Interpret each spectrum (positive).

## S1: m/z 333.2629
High: 279.230 [C18H31O2+ (3 H2O lost)] / 280.234. Mid: 81.070 [C6H9+] / 95.083 / 109.101 [C8H13+] / 113.094 / 123.115 / 135.127 / 149.058 / 151.148 [C11H19+] / 177.123 / 187.116 / 195.135 / 213.151 / 261.219 / 271.166 / 317.215. Low: 107.084 / 181.114 / 205.083 / 210.157 / 289.134.
Assignment: C18H37O5+; most likely C18H36O5 as [M+H]+. No structure assigned. Eluted at 3.2 min.
Chance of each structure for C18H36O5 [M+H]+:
Isophloionolic acid, O=C(O)CCCCCCCC(O)C(O)CCCCCCCCO 0.19
9,10,13-trihydroxystearic acid, CCCCCC(O)CCC(O)C(O)CCCCCCCC(=O)O 0.04
9,10,12-trihydroxyoctadecanoic acid, CCCCCCC(O)CC(O)C(O)CCCCCCCC(=O)O 0.03
not listed 0.74

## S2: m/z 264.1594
High: 120.080 [C8H10N+] / 166.087 [C9H12NO2+ (C6H10O lost)] / 264.162 [precursor]. Mid: 167.093 / 196.144 / 218.150 / 226.105 / 247.056. Low: 103.045 / 203.146 / 205.191 / 225.041 / 228.084 / 228.201 / 242.090 / 244.079 / 247.259 / 250.108 / 252.040 / 253.138 / 256.140 / 262.139.
Assignment: C15H22NO3+; most likely C15H21NO3 as [M+H]+. No structure assigned. A better scan would help confirm this. Eluted at 3.3 min.
Chance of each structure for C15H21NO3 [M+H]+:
Phe-C6:0, CCCCCC(=O)NC(Cc1ccccc1)C(=O)O 0.25
2-(4-methylpentanoylamino)-3-phenylpropanoic acid, CC(C)CCC(=O)NC(Cc1ccccc1)C(=O)O 0.06
not listed 0.69

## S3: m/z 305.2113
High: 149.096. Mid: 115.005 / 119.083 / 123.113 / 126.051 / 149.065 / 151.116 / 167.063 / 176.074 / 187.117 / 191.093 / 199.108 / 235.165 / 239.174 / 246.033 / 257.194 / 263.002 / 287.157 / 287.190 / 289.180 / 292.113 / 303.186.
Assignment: Composition C19H29O3+; not identified further. Eluted at 3.4 min.

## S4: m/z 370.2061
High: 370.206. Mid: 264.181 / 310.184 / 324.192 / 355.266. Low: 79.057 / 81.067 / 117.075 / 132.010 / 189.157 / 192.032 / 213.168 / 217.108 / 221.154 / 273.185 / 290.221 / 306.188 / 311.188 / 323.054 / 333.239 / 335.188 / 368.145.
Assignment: Tentative composition C19H32NO4S+. A better scan would help confirm this. Eluted at 3.5 min.

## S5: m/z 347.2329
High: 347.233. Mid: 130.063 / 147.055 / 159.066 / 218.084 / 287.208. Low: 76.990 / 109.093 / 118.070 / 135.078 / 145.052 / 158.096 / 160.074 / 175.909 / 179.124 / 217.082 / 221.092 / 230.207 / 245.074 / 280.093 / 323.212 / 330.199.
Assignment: Tentative composition C20H31N2O3+. A better scan would help confirm this. Eluted at 3.6 min.

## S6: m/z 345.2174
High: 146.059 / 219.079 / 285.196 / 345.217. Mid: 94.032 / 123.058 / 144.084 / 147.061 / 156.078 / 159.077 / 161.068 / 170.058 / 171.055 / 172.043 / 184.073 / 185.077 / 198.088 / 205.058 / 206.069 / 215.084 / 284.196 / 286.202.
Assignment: Tentative composition C20H29N2O3+. Eluted at 3.6 min.

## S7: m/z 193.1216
High: 137.059 [C8H9O2+ (C4H8 lost)] / 147.116 [C11H15+ (CH2O2 lost)] / 175.112 [C12H15O+ (H2O lost)] / 193.122 [precursor]. Mid: 91.053 / 93.069 [C7H9+] / 105.068. Low: 79.049 / 81.069 / 92.059 / 95.081 / 106.072 / 107.087 / 109.063 / 117.070 / 119.090 / 133.065 / 133.109 / 138.064 / 148.116 / 165.127 / 176.116.
Assignment: Tentatively Senkyunolide A, CCCCC1OC(=O)C2=C1CCC=C2 (C12H16O2, [M+H]+). Eluted at 3.7 min.
Chance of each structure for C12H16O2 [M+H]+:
Senkyunolide A, CCCCC1OC(=O)C2=C1CCC=C2 0.57
not listed 0.43

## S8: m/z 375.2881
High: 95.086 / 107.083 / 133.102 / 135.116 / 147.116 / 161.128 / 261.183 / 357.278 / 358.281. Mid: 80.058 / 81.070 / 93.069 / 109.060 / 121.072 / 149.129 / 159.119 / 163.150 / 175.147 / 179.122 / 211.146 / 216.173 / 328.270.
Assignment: Composition C24H39O3+; not identified further. Eluted at 3.7 min.

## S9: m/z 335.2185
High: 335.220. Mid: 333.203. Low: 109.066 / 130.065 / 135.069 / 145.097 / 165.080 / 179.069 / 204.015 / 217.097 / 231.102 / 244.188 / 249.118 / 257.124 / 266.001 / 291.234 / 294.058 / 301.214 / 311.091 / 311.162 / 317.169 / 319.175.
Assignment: Composition C18H32NaO4+; not identified further. This ion alone may not settle the call. Eluted at 3.8 min.

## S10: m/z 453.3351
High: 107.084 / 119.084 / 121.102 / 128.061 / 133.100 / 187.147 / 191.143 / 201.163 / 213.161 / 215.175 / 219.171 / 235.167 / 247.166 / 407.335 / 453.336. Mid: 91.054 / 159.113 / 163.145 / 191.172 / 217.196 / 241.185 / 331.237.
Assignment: Composition C30H45O3+; not identified further. Eluted at 3.8 min.

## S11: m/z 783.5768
High: 309.258 [C23H33+] / 355.263 [C24H35O2+] / 373.273 [C24H37O3+] / 391.285 [C24H39O4+] / 392.288. Mid: 145.101 [C11H13+] / 147.116 [C11H15+] / 149.132 [C11H17+] / 159.116 [C12H15+] / 161.132 [C12H17+] / 199.146 / 201.162 / 213.163 [C16H21+] / 215.179 [C16H23+] / 245.152 [C16H21O2+] / 310.261 / 327.270 / 337.253 [C24H33O+] / 338.255 / 356.269 / 374.276 / 393.289.
Assignment: Tentative composition C48H79O8+. This spectrum alone may not be enough to confirm it. Eluted at 3.9 min.
Chance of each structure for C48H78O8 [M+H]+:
CC(CCC(=O)O)C1CCC2C3C(O)CC4CC(OC(=O)CCC(C)C5CCC6C7C(O)CC8CC(O)CCC8(C)C7CC(O)C56C)CCC4(C)C3CCC12C 0.20
CC(CCC(=O)OC1CCC2(C)C(C1)CC(O)C1C2CC(O)C2(C)C(C(C)CCC(=O)O)CCC12)C1CCC2C3CCC4CC(O)CCC4(C)C3CC(O)C12C 0.05
CC(CCC(=O)OC1CCC2(C)C(C1)CC(O)C1C2CC(O)C2(C)C(C(C)CCC(=O)O)CCC12)C1CCC2C3C(O)CC4CC(O)CCC4(C)C3CCC12C 0.04
not listed 0.71

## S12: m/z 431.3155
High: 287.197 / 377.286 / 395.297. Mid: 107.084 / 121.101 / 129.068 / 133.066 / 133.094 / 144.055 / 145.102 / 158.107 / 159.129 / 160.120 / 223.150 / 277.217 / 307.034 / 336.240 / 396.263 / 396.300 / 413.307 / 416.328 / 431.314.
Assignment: Composition C27H43O4+; not identified further. A better scan would help confirm this. Eluted at 4.0 min.

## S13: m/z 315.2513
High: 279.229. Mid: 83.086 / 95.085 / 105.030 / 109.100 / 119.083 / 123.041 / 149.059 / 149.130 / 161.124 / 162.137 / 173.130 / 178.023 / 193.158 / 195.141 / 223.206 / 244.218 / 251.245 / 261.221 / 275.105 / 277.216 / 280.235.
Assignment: Composition C18H35O4+; not identified further. A better scan would help confirm this. Eluted at 4.0 min.

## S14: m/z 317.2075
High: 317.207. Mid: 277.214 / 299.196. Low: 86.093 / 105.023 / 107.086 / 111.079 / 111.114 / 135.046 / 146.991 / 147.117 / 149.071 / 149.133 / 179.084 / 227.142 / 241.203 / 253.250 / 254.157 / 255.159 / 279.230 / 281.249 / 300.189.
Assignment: Neutral losses: H2O to 299.196. Formula candidates: C15H29N2O5+ (42% of fragment height). The first would be C15H28N2O5 as [M+H]+. Assuming C15H29N2O5+: assigned ions: 299.196 C15H27N2O4+, 255.159 C14H23O4+, 149.133 C11H17+, 149.071 C8H9N2O+, 147.117 C11H15+, 107.086 C8H11+. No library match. Eluted at 4.4 min.

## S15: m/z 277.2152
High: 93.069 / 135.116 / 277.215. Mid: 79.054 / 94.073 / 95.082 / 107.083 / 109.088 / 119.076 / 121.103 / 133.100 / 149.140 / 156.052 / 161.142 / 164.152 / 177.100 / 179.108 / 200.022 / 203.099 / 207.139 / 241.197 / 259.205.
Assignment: Tentative composition C18H29O2+. Eluted at 4.4 min.
